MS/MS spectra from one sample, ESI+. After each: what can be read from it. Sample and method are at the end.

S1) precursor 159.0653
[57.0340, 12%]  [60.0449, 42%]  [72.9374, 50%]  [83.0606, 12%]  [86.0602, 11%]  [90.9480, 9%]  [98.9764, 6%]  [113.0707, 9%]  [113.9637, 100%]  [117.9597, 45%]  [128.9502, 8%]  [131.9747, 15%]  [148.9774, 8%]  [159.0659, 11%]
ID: Best ion formula, uncertain: C7H11O4+. This scan alone may not settle the call. Some main peaks are unassigned, so the spectrum may be mixed. It comes off at 1.2 min.

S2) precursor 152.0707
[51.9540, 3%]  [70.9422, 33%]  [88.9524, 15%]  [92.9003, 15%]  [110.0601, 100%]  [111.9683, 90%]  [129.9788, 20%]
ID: Likely Acetaminophen, CC(=O)Nc1ccc(O)cc1 (C8H9NO2, [M+H]+). Some main peaks are unassigned, so the spectrum may be mixed. It comes off at 1.4 min.

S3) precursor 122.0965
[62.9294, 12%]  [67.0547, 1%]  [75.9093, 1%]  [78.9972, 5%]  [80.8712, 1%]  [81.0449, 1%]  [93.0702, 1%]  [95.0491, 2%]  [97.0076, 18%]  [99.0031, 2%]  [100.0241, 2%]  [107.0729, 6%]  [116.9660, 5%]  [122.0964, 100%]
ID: Best ion formula, uncertain: C8H12N+. It comes off at 1.4 min.

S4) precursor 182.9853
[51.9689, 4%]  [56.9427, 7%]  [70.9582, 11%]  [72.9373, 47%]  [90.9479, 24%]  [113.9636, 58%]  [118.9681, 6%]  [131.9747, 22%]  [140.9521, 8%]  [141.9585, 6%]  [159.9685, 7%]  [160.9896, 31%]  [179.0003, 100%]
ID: Likely inorganic or metal-containing ion. Estimated probability 0.80. It comes off at 1.1 min.

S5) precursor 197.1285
[84.0809, 26%][C5H10N+]  [85.0649, 5%][C5H9O+]  [113.9638, 9%]  [130.0863, 9%][C6H12NO2+ (*CCCCC(N)C(=O)O)]  [131.9741, 8%]  [134.0961, 100%][C9H12N+ (CH5NO2 lost)]  [174.9849, 20%]  [197.1279, 11%][precursor]
ID: Likely alpha-Amino-1H-pyrrole-1-hexanoic acid, NC(CCCCn1cccc1)C(=O)O (C10H16N2O2, [M+H]+). Class: Carboxylic acids and derivatives. Estimated probability 0.71. It comes off at 1.4 min.
Candidates for C10H16N2O2 [M+H]+, with the chance of each: alpha-Amino-1H-pyrrole-1-hexanoic acid, NC(CCCCn1cccc1)C(=O)O 0.71; something else 0.29

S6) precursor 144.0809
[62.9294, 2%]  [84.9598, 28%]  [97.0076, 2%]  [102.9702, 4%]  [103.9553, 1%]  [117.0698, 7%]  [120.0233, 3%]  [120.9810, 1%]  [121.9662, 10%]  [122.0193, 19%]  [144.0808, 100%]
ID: Likely inorganic or metal-containing ion. This scan alone may not settle the call. Estimated probability 0.78. It comes off at 1.2 min.

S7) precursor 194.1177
[58.0656, 19%][C3H8N+]  [71.9523, 3%]  [107.0492, 3%][C7H7O+ (C4H9NO lost)]  [135.0441, 68%][C8H7O2+ (C3H9N lost)]  [136.0476, 3%]  [194.1175, 100%][precursor]
ID: [M]+ of C11H16NO2; best candidate, uncertain: (4-carboxyphenyl)methyl-trimethylazanium, C[N+](C)(C)Cc1ccc(C(=O)O)cc1. Estimated probability 0.58. It comes off at 1.3 min.
Candidates for C11H16NO2 [M]+, with the chance of each: (4-carboxyphenyl)methyl-trimethylazanium, C[N+](C)(C)Cc1ccc(C(=O)O)cc1 0.58; (3-carboxyphenyl)methyl-trimethylazanium, C[N+](C)(C)Cc1cccc(C(=O)O)c1 0.06; something else 0.36

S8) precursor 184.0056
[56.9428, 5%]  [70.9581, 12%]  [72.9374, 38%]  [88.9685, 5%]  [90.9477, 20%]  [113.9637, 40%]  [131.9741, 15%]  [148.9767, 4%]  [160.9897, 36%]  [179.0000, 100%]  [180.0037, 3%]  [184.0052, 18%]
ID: Likely inorganic or metal-containing ion. Estimated probability 0.80. It comes off at 1.1 min.

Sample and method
Species: Rattus
Acquired on: Q Exactive
Preparation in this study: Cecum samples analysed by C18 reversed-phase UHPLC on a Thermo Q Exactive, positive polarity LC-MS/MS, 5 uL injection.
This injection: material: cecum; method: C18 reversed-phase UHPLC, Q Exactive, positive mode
Project: SEED - Rat Cecum
